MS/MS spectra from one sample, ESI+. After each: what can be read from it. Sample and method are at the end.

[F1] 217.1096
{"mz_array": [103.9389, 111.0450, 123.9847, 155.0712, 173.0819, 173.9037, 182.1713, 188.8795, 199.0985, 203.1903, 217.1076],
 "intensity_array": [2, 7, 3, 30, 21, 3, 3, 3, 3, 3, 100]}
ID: Low-mass fragments fit 173.0819 C8H13O4+, 155.0712 C8H11O3+, 111.0450 C6H7O2+. No formula scored well. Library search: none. RT = 3.3 min

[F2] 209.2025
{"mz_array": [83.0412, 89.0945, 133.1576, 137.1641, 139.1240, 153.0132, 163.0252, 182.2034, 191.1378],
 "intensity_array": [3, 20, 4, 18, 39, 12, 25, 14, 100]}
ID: Best ion formula, uncertain: C13H25N2+. A better scan would help confirm this. Some main peaks are unassigned, so the spectrum may be mixed. RT = 3.4 min

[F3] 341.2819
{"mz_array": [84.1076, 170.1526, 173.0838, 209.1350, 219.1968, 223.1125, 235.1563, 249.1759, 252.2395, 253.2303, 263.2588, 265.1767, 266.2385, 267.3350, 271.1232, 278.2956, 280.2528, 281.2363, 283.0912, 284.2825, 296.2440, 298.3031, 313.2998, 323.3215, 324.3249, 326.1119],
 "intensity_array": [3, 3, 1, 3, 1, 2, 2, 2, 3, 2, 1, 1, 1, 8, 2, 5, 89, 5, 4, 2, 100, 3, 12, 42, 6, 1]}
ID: Best ion formula, uncertain: C19H37N2O3+. A better scan would help confirm this. RT = 3.4 min

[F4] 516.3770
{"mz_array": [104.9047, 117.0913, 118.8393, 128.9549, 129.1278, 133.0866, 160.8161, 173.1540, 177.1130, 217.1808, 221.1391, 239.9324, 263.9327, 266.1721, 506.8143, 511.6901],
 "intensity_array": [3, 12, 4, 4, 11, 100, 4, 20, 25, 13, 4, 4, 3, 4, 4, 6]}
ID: Fragments: 217.1808 C12H25O3+, 177.1130 C8H17O4+, 173.1540 C10H21O2+, 133.0866 C6H13O3+, 129.1278 C8H17O+, 117.0913 C6H13O2+. Tentatively CCCCCCOCCOCCOCCOCCOCCOCCOCCOCCOCCO (C24H50O10, [M+NH4]+). Likely class: Organooxygen compounds. RT = 3.5 min.
Ranked candidates for C24H50O10 [M+NH4]+: CCCCCCOCCOCCOCCOCCOCCOCCOCCOCCOCCO, p=0.61; CCC(C)CCOCCOCCOCCOCCOCCOCCOCCOCCOCCO (in silico), p=0.03; none of these, p=0.36

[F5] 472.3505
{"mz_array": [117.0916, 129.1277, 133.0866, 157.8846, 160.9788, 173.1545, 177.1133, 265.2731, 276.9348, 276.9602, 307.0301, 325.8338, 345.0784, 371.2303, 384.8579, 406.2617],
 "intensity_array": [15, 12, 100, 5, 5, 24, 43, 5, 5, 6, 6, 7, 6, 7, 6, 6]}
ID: Tentatively CCCCCCOCCOCCOCCOCCOCCOCCOCCOCCO (C22H46O9, [M+NH4]+). Likely class: Organooxygen compounds. RT = 3.5 min.
Ranked candidates for C22H46O9 [M+NH4]+: CCCCCCOCCOCCOCCOCCOCCOCCOCCOCCO, p=0.63; CCC(C)CCOCCOCCOCCOCCOCCOCCOCCOCCO, p=0.08; none of these, p=0.29

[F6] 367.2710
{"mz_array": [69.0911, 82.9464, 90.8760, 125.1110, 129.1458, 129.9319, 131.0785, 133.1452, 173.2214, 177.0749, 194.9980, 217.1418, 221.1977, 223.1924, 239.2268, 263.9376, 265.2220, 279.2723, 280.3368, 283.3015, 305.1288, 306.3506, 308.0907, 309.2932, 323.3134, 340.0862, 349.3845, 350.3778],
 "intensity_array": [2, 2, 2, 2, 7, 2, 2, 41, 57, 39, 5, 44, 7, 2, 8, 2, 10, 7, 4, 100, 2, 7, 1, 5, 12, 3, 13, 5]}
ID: Composition C18H39O7+; not identified further. A better scan would help confirm this. Some main peaks are unassigned, so the spectrum may be mixed. RT = 3.6 min

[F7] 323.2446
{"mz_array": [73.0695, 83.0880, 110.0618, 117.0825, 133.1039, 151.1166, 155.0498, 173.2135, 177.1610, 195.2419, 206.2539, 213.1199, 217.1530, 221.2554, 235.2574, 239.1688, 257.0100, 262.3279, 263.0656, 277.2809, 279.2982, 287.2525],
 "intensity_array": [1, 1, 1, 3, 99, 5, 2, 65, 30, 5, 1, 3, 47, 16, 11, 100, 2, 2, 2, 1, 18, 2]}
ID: Composition C16H35O6+; not identified further. A better scan would help confirm this. Some main peaks are unassigned, so the spectrum may be mixed. RT = 3.7 min

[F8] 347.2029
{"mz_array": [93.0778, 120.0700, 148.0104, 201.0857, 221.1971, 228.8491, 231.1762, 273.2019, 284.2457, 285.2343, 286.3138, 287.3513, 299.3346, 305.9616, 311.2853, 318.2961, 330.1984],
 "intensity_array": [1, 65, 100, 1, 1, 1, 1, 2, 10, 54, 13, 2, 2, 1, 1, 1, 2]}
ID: Best ion formula, uncertain: C17H27N6S+. A better scan would help confirm this. Some main peaks are unassigned, so the spectrum may be mixed. RT = 3.8 min

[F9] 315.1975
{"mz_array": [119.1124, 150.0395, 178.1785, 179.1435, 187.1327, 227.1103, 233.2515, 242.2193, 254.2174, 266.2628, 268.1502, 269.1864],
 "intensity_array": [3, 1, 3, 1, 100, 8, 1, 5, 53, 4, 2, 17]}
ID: Best ion formula, uncertain: C20H27O3+. A better scan would help confirm this. RT = 3.8 min

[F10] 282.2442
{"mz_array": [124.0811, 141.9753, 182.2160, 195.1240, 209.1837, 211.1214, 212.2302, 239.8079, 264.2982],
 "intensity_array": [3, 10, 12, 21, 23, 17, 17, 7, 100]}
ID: Best ion formula, uncertain: C17H32NO2+. A better scan would help confirm this. Some main peaks are unassigned, so the spectrum may be mixed. RT = 3.9 min

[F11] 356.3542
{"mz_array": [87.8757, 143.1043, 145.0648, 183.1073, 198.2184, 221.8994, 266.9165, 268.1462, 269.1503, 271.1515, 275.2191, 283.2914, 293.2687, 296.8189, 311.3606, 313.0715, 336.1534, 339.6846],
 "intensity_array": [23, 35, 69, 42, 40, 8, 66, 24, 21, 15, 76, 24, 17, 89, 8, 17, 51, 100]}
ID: Best ion formula, uncertain: C22H46NO2+. Some main peaks are unassigned, so the spectrum may be mixed. RT = 4.0 min

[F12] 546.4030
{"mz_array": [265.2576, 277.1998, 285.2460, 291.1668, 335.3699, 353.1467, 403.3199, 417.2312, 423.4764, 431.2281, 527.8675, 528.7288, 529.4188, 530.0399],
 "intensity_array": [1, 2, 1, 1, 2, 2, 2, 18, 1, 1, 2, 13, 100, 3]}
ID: Best ion formula, uncertain: C29H56NO8+. A better scan would help confirm this. Some main peaks are unassigned, so the spectrum may be mixed. RT = 4.1 min

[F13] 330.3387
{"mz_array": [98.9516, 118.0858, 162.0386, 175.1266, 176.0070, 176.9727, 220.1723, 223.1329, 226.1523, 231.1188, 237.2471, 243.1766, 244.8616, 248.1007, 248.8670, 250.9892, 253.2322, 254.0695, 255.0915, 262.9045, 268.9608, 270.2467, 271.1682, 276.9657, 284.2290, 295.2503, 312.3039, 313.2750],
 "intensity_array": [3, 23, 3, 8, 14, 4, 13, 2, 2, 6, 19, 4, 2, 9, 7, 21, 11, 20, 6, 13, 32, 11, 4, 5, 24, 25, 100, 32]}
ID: Best ion formula, uncertain: C20H44NO2+. A better scan would help confirm this. Some main peaks are unassigned, so the spectrum may be mixed. RT = 4.1 min

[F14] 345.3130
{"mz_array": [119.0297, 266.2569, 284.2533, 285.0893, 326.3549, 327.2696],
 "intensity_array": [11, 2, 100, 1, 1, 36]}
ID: Best ion formula, uncertain: C19H41N2O3+. A better scan would help confirm this. Some main peaks are unassigned, so the spectrum may be mixed. RT = 4.3 min

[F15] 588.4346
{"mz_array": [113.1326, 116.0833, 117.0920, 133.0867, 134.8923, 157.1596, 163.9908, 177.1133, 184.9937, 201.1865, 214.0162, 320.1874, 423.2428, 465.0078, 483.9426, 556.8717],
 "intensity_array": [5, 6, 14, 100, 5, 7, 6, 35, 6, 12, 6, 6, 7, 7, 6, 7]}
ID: Tentatively CCCCCCCCOCCOCCOCCOCCOCCOCCOCCOCCOCCOCCO (C28H58O11, [M+NH4]+). Likely class: Organooxygen compounds. RT = 4.4 min.
Ranked candidates for C28H58O11 [M+NH4]+: CCCCCCCCOCCOCCOCCOCCOCCOCCOCCOCCOCCOCCO, p=0.58; CCCCC(CC)COCCOCCOCCOCCOCCOCCOCCOCCOCCOCCO, p=0.05; none of these, p=0.37

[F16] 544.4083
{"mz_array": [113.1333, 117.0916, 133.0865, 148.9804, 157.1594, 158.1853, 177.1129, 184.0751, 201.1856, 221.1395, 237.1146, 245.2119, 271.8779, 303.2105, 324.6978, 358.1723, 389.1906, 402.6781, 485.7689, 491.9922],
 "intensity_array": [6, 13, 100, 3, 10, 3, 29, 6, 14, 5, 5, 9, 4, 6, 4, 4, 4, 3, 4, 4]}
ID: Tentatively CCCCCCCCOCCOCCOCCOCCOCCOCCOCCOCCOCCO (C26H54O10, [M+NH4]+). Likely class: Organooxygen compounds. RT = 4.5 min.
Ranked candidates for C26H54O10 [M+NH4]+: CCCCCCCCOCCOCCOCCOCCOCCOCCOCCOCCOCCO, p=0.54; CCCCC(CC)COCCOCCOCCOCCOCCOCCOCCOCCOCCO, p=0.06; none of these, p=0.40

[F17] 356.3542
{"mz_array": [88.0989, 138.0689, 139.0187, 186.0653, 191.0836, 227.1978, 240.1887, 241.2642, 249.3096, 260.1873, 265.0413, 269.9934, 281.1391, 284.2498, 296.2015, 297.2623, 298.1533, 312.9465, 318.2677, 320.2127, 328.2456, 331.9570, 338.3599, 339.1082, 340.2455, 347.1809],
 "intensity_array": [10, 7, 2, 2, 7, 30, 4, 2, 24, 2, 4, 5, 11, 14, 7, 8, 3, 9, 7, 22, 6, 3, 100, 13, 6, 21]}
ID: Best ion formula, uncertain: C22H46NO2+. Some main peaks are unassigned, so the spectrum may be mixed. RT = 4.5 min

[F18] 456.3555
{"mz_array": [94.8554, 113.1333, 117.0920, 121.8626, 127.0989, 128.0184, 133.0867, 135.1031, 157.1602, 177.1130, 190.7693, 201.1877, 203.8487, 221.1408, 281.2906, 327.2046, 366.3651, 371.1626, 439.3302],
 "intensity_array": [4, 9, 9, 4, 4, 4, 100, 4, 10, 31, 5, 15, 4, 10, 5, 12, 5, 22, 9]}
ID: Low-mass fragments fit 133.0867 C6H13O3+, 117.0920 C6H13O2+, 113.1333 C8H17+. No formula scored well. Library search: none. RT = 4.6 min

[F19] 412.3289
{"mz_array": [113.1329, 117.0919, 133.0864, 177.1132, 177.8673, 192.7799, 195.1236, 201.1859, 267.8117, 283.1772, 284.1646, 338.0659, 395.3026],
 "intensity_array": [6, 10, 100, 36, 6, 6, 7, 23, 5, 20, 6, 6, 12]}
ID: Precursor loses NH3 to 395.3026. Tentatively CCCCCCCCOCCOCCOCCOCCOCCOCCO (C20H42O7, [M+NH4]+). Likely class: Organooxygen compounds. RT = 4.7 min.
Ranked candidates for C20H42O7 [M+NH4]+: CCCCCCCCOCCOCCOCCOCCOCCOCCO, p=0.53; none of these, p=0.47

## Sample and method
Sample origin: Homo sapiens
Mass spectrometer: LTQ Orbitrap Velos
Preparation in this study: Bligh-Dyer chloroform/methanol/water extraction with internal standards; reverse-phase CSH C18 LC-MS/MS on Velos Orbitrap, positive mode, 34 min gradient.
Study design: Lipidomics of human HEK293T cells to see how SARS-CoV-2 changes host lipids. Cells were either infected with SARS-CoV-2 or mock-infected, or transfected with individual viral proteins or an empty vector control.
Run details: strain: HEK293T; time: 48 h; material: cells; treatment: viral protein orf8 plasmid
Study: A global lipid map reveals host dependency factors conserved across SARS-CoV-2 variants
